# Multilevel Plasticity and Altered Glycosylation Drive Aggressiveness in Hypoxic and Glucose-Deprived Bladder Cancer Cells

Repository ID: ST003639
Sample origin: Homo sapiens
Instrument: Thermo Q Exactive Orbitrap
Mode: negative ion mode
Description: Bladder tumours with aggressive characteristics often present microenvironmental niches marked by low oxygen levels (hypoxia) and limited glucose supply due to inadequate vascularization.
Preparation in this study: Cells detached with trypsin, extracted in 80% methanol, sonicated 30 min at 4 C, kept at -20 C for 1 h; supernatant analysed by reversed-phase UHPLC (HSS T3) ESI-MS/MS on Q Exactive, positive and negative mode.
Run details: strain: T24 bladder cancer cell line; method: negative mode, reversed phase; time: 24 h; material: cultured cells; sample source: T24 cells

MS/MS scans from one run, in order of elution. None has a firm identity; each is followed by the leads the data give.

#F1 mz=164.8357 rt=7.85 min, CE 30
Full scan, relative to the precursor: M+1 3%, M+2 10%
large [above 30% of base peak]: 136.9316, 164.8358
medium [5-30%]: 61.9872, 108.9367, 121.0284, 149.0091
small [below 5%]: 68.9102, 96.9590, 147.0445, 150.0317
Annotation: Reads as inorganic or metal-containing ion.

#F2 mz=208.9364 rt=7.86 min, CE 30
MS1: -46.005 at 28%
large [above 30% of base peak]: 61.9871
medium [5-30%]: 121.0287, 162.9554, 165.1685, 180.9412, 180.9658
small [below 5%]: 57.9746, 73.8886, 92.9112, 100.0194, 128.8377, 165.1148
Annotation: Reads as inorganic or metal-containing ion.

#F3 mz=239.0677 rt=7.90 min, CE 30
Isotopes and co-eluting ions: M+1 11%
large [above 30% of base peak]: 239.0679 [C10H11N2O5- (precursor)]
medium [5-30%]: 207.0415 [C9H7N2O4- loss of CH4O]
small [below 5%]: 104.0878, 112.9845, 144.8710, 149.9183, 151.0762 [C9H11O2- loss of CN2O3], 165.1098, 165.1587, 179.0717, 223.0288
Annotation: Ion formula C10H11N2O5-; adduct and structure open. A better scan would help confirm this.

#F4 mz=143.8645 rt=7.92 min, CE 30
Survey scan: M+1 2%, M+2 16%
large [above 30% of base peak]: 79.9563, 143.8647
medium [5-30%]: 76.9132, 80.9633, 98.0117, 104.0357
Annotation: Reads as inorganic or metal-containing ion.

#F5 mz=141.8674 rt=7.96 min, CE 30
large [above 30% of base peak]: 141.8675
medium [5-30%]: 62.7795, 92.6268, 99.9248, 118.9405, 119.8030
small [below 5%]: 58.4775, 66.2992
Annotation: Reads as inorganic or metal-containing ion. A better scan would help confirm this.

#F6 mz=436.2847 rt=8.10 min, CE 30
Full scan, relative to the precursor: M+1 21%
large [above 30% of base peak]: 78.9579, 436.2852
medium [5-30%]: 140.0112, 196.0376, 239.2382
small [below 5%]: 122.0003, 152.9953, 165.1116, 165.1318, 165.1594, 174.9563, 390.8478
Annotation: Ion formula C21H43NO6P-; adduct and structure open. A better scan would help confirm this.

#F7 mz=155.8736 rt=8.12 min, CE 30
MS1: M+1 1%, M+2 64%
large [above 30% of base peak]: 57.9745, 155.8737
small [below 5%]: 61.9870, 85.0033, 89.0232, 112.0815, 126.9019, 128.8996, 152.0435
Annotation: Reads as inorganic or metal-containing ion.

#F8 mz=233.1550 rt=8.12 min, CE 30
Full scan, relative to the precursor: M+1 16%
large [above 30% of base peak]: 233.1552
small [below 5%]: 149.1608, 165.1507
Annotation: Best ion formula, uncertain: C15H21O2-. A better scan would help confirm this.

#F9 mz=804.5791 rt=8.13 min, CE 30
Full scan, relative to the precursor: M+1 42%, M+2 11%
large [above 30% of base peak]: 255.2336 [C16H31O2-], 281.2499 [C18H33O2-]
medium [5-30%]: 78.9579, 165.1006, 165.1574, 253.2191 [C16H29O2-], 432.0739, 564.3354 [C27H51NO9P-], 660.6231
small [below 5%]: 81.0954, 104.1048, 120.0039, 167.9836, 262.0287 [C12H9NO4P-], 264.8865, 270.7541, 282.2540, 477.8580
Annotation: Likely the lipid PC 34:1 (C42H82NO8P, [M+HCOO]-). A better scan would help confirm this.

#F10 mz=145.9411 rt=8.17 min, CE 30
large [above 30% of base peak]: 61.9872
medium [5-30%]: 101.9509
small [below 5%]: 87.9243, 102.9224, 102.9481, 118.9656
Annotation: Reads as inorganic or metal-containing ion. The spectrum may be mixed.

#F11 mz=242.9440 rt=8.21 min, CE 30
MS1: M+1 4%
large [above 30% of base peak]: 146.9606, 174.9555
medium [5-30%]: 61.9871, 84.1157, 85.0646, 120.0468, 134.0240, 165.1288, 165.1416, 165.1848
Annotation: Reads as inorganic or metal-containing ion.

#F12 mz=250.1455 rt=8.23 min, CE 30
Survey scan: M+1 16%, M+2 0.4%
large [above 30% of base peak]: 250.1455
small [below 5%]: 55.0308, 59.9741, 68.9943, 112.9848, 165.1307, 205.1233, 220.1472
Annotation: Best ion formula, uncertain: C14H20NO3-.

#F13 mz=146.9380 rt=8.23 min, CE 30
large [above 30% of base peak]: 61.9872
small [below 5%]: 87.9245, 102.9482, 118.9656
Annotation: Reads as inorganic or metal-containing ion. A better scan would help confirm this. The spectrum may be mixed.

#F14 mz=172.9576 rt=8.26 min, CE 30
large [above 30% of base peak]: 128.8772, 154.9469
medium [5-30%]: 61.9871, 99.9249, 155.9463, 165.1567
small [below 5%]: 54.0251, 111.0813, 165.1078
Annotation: Reads as inorganic or metal-containing ion. The spectrum may be mixed.

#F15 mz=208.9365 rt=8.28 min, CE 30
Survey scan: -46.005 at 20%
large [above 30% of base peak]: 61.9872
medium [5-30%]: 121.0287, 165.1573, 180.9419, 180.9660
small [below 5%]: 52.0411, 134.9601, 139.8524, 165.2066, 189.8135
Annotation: Reads as inorganic or metal-containing ion.

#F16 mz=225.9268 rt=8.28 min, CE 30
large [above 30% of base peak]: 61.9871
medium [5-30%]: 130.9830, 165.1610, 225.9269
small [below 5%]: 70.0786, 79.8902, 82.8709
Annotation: Reads as inorganic or metal-containing ion. A better scan would help confirm this.
